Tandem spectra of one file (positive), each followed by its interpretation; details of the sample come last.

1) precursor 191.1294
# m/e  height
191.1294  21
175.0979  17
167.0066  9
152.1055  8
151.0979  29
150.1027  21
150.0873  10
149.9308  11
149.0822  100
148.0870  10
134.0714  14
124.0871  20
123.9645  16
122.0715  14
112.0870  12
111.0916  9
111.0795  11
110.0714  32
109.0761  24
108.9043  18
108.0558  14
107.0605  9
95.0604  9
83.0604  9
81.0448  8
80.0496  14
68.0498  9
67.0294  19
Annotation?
Ion formula probably C10H15N4+. This spectrum alone may not be enough to confirm it. Confidence 0.83. RT = 464 s.
Peaks:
  191.1294 = C10H15N4+ precursor
  175.0979 = C9H11N4+
  151.0979 = C7H11N4+
  150.1027 = C8H12N3+
  149.0822 = C7H9N4+
  148.0870 = C8H10N3+
  134.0714 = C7H8N3+
  124.0871 = C6H10N3+
  122.0715 = C6H8N3+
  112.0870 = C5H10N3+
  111.0916 = C6H11N2+
  110.0714 = C5H8N3+
  109.0761 = C6H9N2+
  108.0558 = C5H6N3+
  107.0605 = C6H7N2+
  95.0604 = C5H7N2+
  83.0604 = C4H7N2+
  81.0448 = C4H5N2+
  80.0496 = C5H6N+
  68.0498 = C4H6N+
  67.0294 = C3H3N2+

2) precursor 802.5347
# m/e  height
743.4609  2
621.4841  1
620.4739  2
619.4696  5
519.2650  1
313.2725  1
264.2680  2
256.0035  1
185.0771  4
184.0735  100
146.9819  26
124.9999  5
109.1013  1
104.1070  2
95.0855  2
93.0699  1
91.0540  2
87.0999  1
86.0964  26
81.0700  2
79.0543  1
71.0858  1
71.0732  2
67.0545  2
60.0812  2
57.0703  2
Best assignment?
Ion formula probably C44H78NNaO8P+. Likely class: Glycerophospholipids. Confidence 0.87. RT = 466 s.
Peaks:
  146.9819 = C2H5NaO4P+
  86.0964 = C5H12N+

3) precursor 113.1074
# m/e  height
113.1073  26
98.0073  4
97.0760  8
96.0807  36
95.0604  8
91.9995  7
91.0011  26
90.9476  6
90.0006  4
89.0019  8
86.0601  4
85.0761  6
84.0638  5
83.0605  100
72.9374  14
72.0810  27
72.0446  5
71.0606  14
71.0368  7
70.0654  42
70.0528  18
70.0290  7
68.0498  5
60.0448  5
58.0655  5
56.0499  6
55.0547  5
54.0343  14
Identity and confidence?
Likely formula C6H12N2 ([M+H]+, ion C6H13N2+). Confidence 0.89. RT = 300 s.
Peaks:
  113.1073 = C6H13N2+ precursor
  97.0760 = C5H9N2+
  96.0807 = C6H10N+
  85.0761 = C4H9N2+
  83.0605 = C4H7N2+
  72.0810 = C4H10N+
  71.0606 = C3H7N2+
  70.0654 = C4H8N+
  68.0498 = C4H6N+
  58.0655 = C3H8N+
  56.0499 = C3H6N+
  55.0547 = C4H7+
  54.0343 = C3H4N+

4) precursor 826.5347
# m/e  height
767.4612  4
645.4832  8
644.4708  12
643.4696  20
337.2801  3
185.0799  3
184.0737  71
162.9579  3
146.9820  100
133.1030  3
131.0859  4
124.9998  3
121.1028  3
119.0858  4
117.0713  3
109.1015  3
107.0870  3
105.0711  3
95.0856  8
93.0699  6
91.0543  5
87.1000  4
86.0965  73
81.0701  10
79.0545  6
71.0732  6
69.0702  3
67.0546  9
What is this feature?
Likely formula C46H78NO8P ([M+Na]+, ion C46H78NNaO8P+). Likely class: Glycerophospholipids. Confidence 0.82. RT = 343 s.
Peaks:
  146.9820 = C2H5NaO4P+
  95.0856 = C7H11+
  93.0699 = C7H9+
  91.0543 = C7H7+
  86.0965 = C5H12N+
  81.0701 = C6H9+
  79.0545 = C6H7+
  67.0546 = C5H7+

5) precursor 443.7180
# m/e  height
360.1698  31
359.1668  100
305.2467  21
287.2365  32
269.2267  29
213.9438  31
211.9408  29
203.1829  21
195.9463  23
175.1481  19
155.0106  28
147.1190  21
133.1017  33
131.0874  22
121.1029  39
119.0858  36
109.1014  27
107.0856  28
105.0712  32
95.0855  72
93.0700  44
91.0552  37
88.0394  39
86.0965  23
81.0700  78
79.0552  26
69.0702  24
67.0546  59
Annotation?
Small ions: 133.1017 C10H13+, 119.0858 C9H11+, 109.1014 C8H13+, 107.0856 C8H11+, 95.0855 C7H11+, 93.0700 C7H9+, 91.0552 C7H7+, 88.0394 C3H6NO2+, 86.0965 C5H12N+, 81.0700 C6H9+, 79.0552 C6H7+, 69.0702 C5H9+, 67.0546 C5H7+. Commonly read as 91.0552 (benzyl or tropylium), 86.0965 (leucine or isoleucine immonium), though other structures fit. RT = 470 s

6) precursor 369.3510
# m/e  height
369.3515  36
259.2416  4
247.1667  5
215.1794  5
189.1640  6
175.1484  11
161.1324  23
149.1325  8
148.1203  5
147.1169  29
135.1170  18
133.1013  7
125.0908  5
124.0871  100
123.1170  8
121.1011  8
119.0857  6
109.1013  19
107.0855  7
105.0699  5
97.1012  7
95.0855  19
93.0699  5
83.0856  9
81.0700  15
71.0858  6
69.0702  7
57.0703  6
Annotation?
The ion is C27H45+. Likely class: Steroids and steroid derivatives. Confidence 0.94. RT = 466 s.
Peaks:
  369.3515 = C27H45+ precursor
  259.2416 = C19H31+
  215.1794 = C16H23+
  189.1640 = C14H21+
  175.1484 = C13H19+
  161.1324 = C12H17+
  149.1325 = C11H17+
  147.1169 = C11H15+
  135.1170 = C10H15+
  133.1013 = C10H13+
  123.1170 = C9H15+
  121.1011 = C9H13+
  119.0857 = C9H11+
  109.1013 = C8H13+
  107.0855 = C8H11+
  105.0699 = C8H9+
  97.1012 = C7H13+
  95.0855 = C7H11+
  93.0699 = C7H9+
  83.0856 = C6H11+
  81.0700 = C6H9+
  71.0858 = C5H11+
  69.0702 = C5H9+
  57.0703 = C4H9+

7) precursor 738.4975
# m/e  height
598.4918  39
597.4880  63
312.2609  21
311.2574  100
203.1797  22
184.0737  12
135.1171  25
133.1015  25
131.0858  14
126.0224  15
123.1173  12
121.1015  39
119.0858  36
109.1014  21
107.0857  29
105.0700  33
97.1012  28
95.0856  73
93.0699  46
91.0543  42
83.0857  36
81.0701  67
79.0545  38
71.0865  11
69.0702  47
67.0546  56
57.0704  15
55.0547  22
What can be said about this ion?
Small ions: 135.1171 C10H15+, 133.1015 C10H13+, 131.0858 C10H11+, 123.1173 C9H15+, 121.1015 C9H13+, 119.0858 C9H11+, 109.1014 C8H13+, 107.0857 C8H11+, 105.0700 C8H9+, 97.1012 C7H13+, 95.0856 C7H11+, 93.0699 C7H9+, 91.0543 C7H7+, 83.0857 C6H11+, 81.0701 C6H9+, 79.0545 C6H7+, 71.0865 C5H11+, 69.0702 C5H9+, 67.0546 C5H7+, 57.0704 C4H9+, 55.0547 C4H7+. Commonly read as 91.0543 (benzyl or tropylium), though other structures fit. RT = 332 s

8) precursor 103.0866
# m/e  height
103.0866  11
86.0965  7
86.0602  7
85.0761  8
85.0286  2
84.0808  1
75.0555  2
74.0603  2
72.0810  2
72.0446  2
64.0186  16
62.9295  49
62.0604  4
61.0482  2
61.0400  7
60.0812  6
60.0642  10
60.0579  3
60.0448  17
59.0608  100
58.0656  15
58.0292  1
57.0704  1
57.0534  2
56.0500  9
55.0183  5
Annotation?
Likely formula C4H10N2O ([M+H]+, ion C4H11N2O+). Confidence 0.81. RT = 365 s.
Peaks:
  103.0866 = C4H11N2O+ precursor
  86.0602 = C4H8NO+
  85.0761 = C4H9N2+
  60.0812 = C3H10N+
  60.0448 = C2H6NO+
  59.0608 = C2H7N2+
  58.0656 = C3H8N+
  56.0500 = C3H6N+
  55.0183 = C3H3O+

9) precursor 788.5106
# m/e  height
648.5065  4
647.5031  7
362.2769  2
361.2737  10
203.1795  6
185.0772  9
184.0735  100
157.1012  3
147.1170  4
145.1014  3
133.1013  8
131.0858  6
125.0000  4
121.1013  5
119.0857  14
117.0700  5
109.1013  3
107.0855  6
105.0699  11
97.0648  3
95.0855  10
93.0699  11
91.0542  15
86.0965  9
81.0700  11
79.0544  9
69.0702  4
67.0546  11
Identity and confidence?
Small ions: 133.1013 C10H13+, 131.0858 C10H11+, 119.0857 C9H11+, 107.0855 C8H11+, 105.0699 C8H9+, 95.0855 C7H11+, 93.0699 C7H9+, 91.0542 C7H7+, 86.0965 C5H12N+, 81.0700 C6H9+, 79.0544 C6H7+, 67.0546 C5H7+. Commonly read as 91.0542 (benzyl or tropylium), though other structures fit. RT = 318 s

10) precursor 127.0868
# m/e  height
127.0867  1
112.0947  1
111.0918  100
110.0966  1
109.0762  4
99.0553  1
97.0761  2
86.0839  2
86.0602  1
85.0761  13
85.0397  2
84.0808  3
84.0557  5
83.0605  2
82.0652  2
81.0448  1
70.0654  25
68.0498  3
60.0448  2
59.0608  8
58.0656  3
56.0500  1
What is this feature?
Likely formula C6H10N2O ([M+H]+, ion C6H11N2O+). RT = 460 s

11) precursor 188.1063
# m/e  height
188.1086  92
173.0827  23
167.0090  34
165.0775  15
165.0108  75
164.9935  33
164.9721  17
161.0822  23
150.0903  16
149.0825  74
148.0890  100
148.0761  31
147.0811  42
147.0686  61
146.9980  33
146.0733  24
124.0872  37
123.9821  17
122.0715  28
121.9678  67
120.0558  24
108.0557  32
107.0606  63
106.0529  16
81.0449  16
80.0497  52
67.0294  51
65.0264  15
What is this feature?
Small ions: 80.0497 C5H6N+. RT = 339 s

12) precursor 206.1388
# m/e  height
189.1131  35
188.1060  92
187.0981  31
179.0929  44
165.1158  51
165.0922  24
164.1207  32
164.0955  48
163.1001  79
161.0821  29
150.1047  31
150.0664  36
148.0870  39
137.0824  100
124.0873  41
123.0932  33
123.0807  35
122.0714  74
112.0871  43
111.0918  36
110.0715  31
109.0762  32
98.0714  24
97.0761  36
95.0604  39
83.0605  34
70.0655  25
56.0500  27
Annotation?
Neutral losses: NH3 to 189.1131, C2H7N to 161.0821. Small ions: 111.0918 C6H11N2+, 109.0762 C6H9N2+, 97.0761 C5H9N2+, 95.0604 C5H7N2+, 83.0605 C4H7N2+, 70.0655 C4H8N+, 56.0500 C3H6N+. Commonly read as 70.0655 (proline immonium), though other structures fit. RT = 386 s

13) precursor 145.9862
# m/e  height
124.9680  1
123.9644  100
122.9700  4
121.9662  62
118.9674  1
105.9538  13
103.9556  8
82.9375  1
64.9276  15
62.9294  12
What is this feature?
Reads as inorganic or metal-containing ion. Confidence 0.80. RT = 465 s

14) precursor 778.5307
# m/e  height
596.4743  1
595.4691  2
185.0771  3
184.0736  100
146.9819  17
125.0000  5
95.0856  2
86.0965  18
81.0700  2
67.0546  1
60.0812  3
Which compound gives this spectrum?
Ion formula probably C42H78NNaO8P+. This ion alone may not settle the call. Confidence 0.64. RT = 335 s.
Peaks:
  146.9819 = C2H5NaO4P+
  86.0965 = C5H12N+

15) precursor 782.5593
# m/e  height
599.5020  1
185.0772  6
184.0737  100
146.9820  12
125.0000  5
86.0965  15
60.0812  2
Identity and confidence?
Tentatively the lipid PC 36:5 (C44H78NO8P, [M+H]+). The selected precursor is its M+2 isotope peak. Confidence 0.61. RT = 353 s

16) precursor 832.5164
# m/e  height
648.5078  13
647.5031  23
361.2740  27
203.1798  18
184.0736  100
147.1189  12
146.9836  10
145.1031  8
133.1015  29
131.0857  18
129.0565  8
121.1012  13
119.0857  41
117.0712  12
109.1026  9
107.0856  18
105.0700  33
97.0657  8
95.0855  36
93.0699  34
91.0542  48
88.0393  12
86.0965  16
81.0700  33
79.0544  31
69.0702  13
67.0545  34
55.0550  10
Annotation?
Tentatively the lipid PS 40:8 (C46H74NO10P, [M+H]+). This scan alone may not settle the call. Confidence 0.62. RT = 299 s.
Peaks:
  361.2740 = C23H37O3+
  203.1798 = C15H23+
  184.0736 = C5H15NO4P+
  146.9836 = C4H4O4P+
  133.1015 = C10H13+
  131.0857 = C10H11+
  121.1012 = C9H13+
  119.0857 = C9H11+
  107.0856 = C8H11+
  105.0700 = C8H9+
  97.0657 = C6H9O+
  95.0855 = C7H11+
  93.0699 = C7H9+
  91.0542 = C7H7+
  88.0393 = C3H6NO2+
  86.0965 = C5H12N+
  81.0700 = C6H9+
  79.0544 = C6H7+
  69.0702 = C5H9+
  67.0545 = C5H7+
  55.0550 = C4H7+

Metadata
Source: Mus musculus
MS platform: Q-Exactive
Preparation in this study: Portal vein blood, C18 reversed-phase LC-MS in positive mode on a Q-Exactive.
Material: portal vein blood
Method: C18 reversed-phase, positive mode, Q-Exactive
Medium: high-fat diet
Genotype: LDLR knockout
Data set: Mouse Blood Metabolites
